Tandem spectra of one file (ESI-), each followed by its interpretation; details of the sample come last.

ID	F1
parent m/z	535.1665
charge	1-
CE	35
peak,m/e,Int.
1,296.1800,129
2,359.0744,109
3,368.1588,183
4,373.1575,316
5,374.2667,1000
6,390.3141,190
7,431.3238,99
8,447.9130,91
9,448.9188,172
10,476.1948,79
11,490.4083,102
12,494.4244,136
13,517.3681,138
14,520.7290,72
Tentative composition C22H31O15-. This ion alone may not settle the call. Much of the strong signal is not assigned to this ion. tR 41.5 min.

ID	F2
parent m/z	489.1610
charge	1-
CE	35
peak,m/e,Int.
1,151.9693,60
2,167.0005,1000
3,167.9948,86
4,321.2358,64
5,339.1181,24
Tentative composition C21H29O13-. A better scan would help confirm this. Much of the strong signal is not assigned to this ion. tR 41.5 min.

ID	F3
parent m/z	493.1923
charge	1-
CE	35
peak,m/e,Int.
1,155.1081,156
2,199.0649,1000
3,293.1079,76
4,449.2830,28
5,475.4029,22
Unknown. tR 41.6 min.

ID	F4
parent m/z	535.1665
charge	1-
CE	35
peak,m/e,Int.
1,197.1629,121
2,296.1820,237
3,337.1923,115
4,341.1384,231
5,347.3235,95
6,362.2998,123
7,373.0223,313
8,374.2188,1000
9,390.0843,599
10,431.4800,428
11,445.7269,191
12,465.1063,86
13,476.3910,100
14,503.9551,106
Tentative composition C22H31O15-. This ion alone may not settle the call. Much of the strong signal is not assigned to this ion. tR 41.6 min.

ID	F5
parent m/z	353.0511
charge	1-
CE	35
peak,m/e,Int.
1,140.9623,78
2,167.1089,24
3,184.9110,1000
Likely inorganic or metal-containing ion. Estimated probability 0.65. tR 41.6 min.

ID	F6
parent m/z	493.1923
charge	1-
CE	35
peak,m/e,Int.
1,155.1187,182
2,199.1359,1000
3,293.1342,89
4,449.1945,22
Ranked ion formulas (unconfirmed): C34H25N2O2- (87% of fragment height). If right, neutral C34H26N2O2, [M-H]-. tR 41.6 min.

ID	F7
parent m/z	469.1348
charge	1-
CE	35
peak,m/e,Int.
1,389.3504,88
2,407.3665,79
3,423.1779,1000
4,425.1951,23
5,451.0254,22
Tentative composition C21H25O12-. A better scan would help confirm this. Much of the strong signal is not assigned to this ion. tR 41.6 min.

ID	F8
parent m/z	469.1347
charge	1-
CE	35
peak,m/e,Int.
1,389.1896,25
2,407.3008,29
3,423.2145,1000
Tentative composition C21H25O12-. A better scan would help confirm this. Much of the strong signal is not assigned to this ion. tR 41.7 min.

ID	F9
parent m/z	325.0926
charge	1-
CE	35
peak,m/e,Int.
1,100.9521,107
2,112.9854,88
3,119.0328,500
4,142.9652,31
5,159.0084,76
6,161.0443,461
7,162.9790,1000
Tentative composition C15H17O8-. Much of the strong signal is not assigned to this ion. tR 41.7 min.

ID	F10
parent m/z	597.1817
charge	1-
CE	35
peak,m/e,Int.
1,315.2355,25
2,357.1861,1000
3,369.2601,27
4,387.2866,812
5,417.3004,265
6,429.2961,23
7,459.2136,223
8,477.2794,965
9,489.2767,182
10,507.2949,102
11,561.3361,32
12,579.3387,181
The ion is C27H33O15-. A better scan would help confirm this. Much of the strong signal is not assigned to this ion. tR 41.8 min.

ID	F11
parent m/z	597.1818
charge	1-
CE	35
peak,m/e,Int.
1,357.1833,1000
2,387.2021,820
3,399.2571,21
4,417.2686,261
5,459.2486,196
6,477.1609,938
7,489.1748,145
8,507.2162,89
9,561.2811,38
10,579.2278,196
The ion is C27H33O15-. A better scan would help confirm this. tR 41.8 min.

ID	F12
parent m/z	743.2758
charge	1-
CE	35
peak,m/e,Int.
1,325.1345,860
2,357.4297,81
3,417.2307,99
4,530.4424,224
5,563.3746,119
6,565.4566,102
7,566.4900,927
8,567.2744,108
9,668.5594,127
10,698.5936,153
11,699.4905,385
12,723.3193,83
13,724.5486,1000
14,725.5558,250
Tentative composition C34H47O18-. Much of the strong signal is not assigned to this ion. tR 41.8 min.

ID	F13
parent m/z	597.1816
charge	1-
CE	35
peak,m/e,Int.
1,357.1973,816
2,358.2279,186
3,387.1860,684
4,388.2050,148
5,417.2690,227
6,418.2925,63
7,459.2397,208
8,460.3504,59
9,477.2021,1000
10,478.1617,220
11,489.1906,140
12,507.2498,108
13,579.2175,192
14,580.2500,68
The ion is C27H33O15-. A better scan would help confirm this. tR 41.8 min.

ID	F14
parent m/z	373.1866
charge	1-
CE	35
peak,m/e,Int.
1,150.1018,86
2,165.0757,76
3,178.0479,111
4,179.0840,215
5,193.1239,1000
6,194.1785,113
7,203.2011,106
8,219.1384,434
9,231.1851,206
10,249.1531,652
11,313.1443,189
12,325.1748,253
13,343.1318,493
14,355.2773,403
Tentative composition C18H29O8-. tR 41.9 min.

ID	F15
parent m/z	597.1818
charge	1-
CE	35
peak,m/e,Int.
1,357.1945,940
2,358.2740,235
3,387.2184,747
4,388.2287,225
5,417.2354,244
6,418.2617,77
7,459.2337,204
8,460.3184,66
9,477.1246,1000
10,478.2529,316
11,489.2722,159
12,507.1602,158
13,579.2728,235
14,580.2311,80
The ion is C27H33O15-. A better scan would help confirm this. tR 41.9 min.

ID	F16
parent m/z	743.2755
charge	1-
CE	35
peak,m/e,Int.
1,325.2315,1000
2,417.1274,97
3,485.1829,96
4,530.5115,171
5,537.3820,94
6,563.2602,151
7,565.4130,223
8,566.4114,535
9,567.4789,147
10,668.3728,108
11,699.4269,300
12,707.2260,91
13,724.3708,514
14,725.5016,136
Tentative composition C34H47O18-. A better scan would help confirm this. Much of the strong signal is not assigned to this ion. tR 41.9 min.

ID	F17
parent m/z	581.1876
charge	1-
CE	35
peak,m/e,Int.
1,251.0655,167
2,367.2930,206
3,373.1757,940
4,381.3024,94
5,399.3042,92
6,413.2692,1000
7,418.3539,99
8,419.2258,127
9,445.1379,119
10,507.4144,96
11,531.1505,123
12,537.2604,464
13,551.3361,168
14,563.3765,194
Tentative composition C27H33O14-. A better scan would help confirm this. Much of the strong signal is not assigned to this ion. tR 41.9 min.

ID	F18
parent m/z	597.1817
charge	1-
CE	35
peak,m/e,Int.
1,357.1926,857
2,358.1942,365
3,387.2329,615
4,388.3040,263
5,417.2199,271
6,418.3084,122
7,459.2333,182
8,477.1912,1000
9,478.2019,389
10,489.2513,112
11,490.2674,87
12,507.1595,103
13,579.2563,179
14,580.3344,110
The ion is C27H33O15-. A better scan would help confirm this. Much of the strong signal is not assigned to this ion. tR 41.9 min.

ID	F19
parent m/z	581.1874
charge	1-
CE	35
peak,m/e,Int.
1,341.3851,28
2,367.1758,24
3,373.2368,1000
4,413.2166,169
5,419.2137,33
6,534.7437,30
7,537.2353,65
Tentative composition C27H33O14-. A better scan would help confirm this. tR 41.9 min.

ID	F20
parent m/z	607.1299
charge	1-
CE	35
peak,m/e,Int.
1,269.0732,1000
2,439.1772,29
Tentative composition C27H27O16-. A better scan would help confirm this. Much of the strong signal is not assigned to this ion. tR 42.0 min.

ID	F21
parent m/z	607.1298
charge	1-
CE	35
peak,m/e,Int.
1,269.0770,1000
Tentative composition C27H27O16-. A better scan would help confirm this. Much of the strong signal is not assigned to this ion. tR 42.0 min.

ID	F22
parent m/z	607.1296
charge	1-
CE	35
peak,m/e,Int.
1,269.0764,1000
Tentative composition C27H27O16-. A better scan would help confirm this. Much of the strong signal is not assigned to this ion. tR 42.1 min.

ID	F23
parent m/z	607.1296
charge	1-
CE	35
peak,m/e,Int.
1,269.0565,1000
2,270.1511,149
Tentative composition C27H27O16-. A better scan would help confirm this. Much of the strong signal is not assigned to this ion. tR 42.1 min.

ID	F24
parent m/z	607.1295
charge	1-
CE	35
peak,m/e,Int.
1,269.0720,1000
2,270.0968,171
Tentative composition C27H27O16-. A better scan would help confirm this. Much of the strong signal is not assigned to this ion. tR 42.1 min.

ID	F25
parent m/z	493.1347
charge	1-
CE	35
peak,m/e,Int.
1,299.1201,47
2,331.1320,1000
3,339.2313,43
Tentative composition C23H25O12-. This ion alone may not settle the call. tR 42.2 min.

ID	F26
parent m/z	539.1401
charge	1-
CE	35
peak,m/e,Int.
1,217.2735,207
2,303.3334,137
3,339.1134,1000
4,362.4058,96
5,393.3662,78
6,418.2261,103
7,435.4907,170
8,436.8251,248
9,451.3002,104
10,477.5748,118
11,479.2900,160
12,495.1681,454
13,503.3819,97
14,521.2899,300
Tentative composition C24H27O14-. Much of the strong signal is not assigned to this ion. tR 42.2 min.

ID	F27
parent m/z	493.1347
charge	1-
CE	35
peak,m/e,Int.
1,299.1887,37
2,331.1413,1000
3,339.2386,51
Tentative composition C23H25O12-. This ion alone may not settle the call. tR 42.2 min.

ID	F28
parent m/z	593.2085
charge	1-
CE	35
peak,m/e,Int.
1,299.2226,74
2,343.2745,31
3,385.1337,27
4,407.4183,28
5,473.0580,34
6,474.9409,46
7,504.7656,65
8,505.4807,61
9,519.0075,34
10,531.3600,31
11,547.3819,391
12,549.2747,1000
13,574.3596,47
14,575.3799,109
Tentative composition C25H37O16-. Much of the strong signal is not assigned to this ion. tR 42.2 min.

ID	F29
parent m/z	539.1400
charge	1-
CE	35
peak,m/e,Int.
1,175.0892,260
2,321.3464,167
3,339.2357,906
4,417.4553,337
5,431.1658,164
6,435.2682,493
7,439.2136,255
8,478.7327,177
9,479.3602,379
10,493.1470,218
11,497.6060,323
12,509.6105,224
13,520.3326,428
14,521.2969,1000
Tentative composition C24H27O14-. Much of the strong signal is not assigned to this ion. tR 42.3 min.

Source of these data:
Listed for the study as a whole: Petroselinum crispum, blank sample
Mass spectrometer: LTQ-FT (Thermo Fisher Scientific)
Sample: treatment: cultivation shelf grown; tissue: root; cultivar: Paramount; organism: Petroselinum crispum
Title: LC-MS analysis of parsley
